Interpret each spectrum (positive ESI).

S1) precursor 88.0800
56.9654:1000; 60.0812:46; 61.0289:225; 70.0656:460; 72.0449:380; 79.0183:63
No confident formula. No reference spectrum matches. Observed at 5.4 min.

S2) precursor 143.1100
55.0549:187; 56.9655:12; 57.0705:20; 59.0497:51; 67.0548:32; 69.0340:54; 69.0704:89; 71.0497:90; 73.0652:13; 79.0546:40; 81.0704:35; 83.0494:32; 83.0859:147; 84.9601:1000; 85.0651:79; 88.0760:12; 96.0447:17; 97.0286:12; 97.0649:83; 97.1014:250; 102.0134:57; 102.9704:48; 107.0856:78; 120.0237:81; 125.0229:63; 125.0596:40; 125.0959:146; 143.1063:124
No confident formula. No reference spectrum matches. Observed at 5.3 min.

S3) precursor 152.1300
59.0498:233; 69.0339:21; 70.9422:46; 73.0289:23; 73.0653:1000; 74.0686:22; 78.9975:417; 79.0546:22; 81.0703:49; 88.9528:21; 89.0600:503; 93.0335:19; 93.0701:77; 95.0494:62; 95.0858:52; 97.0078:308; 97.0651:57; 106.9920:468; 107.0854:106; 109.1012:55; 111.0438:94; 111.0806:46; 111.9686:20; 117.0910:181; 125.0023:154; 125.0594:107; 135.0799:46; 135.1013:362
Small ions: 109.1012 C8H13+, 107.0854 C8H11+, 95.0858 C7H11+, 93.0701 C7H9+. No confident formula. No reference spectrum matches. Observed at 5.3 min.

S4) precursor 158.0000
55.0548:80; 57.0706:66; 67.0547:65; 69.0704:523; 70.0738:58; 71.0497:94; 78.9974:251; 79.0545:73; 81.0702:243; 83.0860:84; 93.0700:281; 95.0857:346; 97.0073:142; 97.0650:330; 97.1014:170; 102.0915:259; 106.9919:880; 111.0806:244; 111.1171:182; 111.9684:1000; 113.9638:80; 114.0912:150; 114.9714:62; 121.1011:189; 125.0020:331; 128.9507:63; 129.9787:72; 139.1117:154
No confident formula. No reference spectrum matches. Observed at 5.2 min.

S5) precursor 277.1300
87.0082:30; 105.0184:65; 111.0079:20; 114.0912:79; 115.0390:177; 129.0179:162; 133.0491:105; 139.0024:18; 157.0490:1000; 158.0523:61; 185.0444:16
Small ions: 115.0390 C5H7O3+, 105.0184 C3H5O4+. No confident formula. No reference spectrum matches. Observed at 5.3 min.

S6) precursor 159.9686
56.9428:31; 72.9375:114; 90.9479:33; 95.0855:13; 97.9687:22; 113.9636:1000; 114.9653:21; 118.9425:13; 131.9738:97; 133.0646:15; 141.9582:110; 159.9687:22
Reads as inorganic or metal-containing ion. Estimated probability 0.80. Observed at 5.3 min.

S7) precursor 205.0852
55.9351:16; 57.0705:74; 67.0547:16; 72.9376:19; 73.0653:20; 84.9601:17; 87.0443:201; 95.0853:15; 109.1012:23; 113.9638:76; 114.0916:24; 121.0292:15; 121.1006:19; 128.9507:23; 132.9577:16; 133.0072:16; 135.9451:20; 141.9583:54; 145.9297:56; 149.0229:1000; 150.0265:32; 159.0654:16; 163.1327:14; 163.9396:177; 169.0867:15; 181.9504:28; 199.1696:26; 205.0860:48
Tentatively Monobutyl phthalate, CCCCOC(=O)c1ccccc1C(=O)O or a related isomer (C12H14O4, [M+H-H2O]+). Likely class: Benzene and substituted derivatives. Estimated probability 0.65. Observed at 5.4 min.
Ranked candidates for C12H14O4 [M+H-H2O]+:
  Monobutyl phthalate, CCCCOC(=O)c1ccccc1C(=O)O: 0.30
  not listed: 0.70
Assigned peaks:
  205.0860 C12H13O3+ precursor
  149.0229 C8H5O3+
  87.0443 C4H7O2+
  57.0705 C4H9+

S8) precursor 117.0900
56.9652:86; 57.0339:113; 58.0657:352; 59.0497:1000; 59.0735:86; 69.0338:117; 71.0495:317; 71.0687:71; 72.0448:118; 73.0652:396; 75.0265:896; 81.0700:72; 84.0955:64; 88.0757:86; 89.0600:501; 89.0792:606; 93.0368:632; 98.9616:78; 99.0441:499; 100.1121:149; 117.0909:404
Ion formula C6H13O2+; adduct and structure open. Some main peaks are unassigned, so the spectrum may be mixed. Observed at 5.3 min.

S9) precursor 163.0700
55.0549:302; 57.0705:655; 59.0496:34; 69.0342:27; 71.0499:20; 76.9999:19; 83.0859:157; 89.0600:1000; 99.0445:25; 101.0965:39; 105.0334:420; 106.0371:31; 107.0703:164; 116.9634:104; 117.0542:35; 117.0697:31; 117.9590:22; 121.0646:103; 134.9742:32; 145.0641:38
Small ions: 107.0703 C4H11O3+, 89.0600 C4H9O2+. Commonly read as 89.0600 (polyethylene glycol unit), though other structures fit. No confident formula. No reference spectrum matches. Observed at 5.2 min.

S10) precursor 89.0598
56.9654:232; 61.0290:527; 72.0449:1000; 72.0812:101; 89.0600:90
Ion formula C4H9O2+; adduct and structure open. A better scan would help confirm this. Some main peaks are unassigned, so the spectrum may be mixed. Observed at 5.2 min.

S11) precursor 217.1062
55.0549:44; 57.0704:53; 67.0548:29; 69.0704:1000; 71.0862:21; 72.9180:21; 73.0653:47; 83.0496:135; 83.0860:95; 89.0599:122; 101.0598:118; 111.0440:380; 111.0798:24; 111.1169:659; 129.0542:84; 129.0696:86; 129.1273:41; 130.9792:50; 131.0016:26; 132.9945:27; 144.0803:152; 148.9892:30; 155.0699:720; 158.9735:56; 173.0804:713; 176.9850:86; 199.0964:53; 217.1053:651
Ion C10H17O5+, likely [M+H]+ of C10H16O5; structure open. Estimated probability 0.88. Observed at 5.3 min.
Ranked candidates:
  Lactone G (AA-DEG), O=C1CCCCC(=O)OCCOCCO1 as [M+H]+: 0.30
  bis(2-hydroxyethyl) hexanedioate, O=C(CCCCC(=O)OCCO)OCCO as [M+H-H2O]+: 0.10
  6-[2-(2-hydroxyethoxy)ethoxy]-6-oxohexanoic acid, O=C(O)CCCCC(=O)OCCOCCO as [M+H-H2O]+: 0.03
  not listed: 0.57
Assigned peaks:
  217.1053 C10H17O5+ precursor
  199.0964 C10H15O4+
  173.0804 C8H13O4+
  155.0699 C8H11O3+
  129.1273 C8H17O+
  129.0542 C6H9O3+
  111.1169 C8H15+
  111.0440 C6H7O2+
  101.0598 C5H9O2+
  89.0599 C4H9O2+
  83.0860 C6H11+
  83.0496 C5H7O+
  73.0653 C4H9O+
  69.0704 C5H9+
  57.0704 C4H9+
  55.0549 C4H7+

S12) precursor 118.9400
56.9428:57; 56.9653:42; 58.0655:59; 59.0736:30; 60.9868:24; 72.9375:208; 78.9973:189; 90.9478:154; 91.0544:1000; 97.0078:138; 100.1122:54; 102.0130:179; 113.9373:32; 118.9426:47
No confident formula. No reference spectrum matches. Observed at 5.3 min.

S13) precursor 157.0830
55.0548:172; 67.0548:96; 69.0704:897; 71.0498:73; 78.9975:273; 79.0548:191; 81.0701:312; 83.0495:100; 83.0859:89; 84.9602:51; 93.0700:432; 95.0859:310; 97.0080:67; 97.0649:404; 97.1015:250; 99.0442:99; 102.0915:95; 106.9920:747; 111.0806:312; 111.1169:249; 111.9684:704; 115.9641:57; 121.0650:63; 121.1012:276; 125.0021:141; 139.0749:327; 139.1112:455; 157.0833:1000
Tentative composition C6H14NaO3+. This spectrum alone may not be enough to confirm it. Observed at 5.3 min.

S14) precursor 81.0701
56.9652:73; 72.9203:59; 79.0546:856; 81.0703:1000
Ion formula C6H9+; adduct and structure open. A better scan would help confirm this. Observed at 5.2 min.

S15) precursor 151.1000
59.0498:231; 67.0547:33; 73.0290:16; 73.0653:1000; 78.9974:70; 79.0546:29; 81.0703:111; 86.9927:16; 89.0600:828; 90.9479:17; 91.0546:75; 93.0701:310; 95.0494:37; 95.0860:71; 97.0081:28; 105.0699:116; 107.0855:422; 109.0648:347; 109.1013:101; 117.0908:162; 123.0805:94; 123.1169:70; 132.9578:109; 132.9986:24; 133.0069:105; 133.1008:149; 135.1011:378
Small ions: 123.0805 C8H11O+, 109.1013 C8H13+, 107.0855 C8H11+, 105.0699 C8H9+, 95.0860 C7H11+, 93.0701 C7H9+, 91.0546 C7H7+, 81.0703 C6H9+. No confident formula. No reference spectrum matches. Observed at 5.2 min.

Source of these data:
The study covers: Bacteria, Fungi
Acquired on: Q Exactive Plus
Preparation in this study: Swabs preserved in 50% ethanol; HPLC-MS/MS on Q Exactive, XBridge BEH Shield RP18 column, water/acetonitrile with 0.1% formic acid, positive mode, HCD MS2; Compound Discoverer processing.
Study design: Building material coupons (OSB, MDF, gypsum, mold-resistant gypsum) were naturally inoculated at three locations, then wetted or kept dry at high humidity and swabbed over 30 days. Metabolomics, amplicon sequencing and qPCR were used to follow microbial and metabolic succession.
Material: building material coupon swab
Setting: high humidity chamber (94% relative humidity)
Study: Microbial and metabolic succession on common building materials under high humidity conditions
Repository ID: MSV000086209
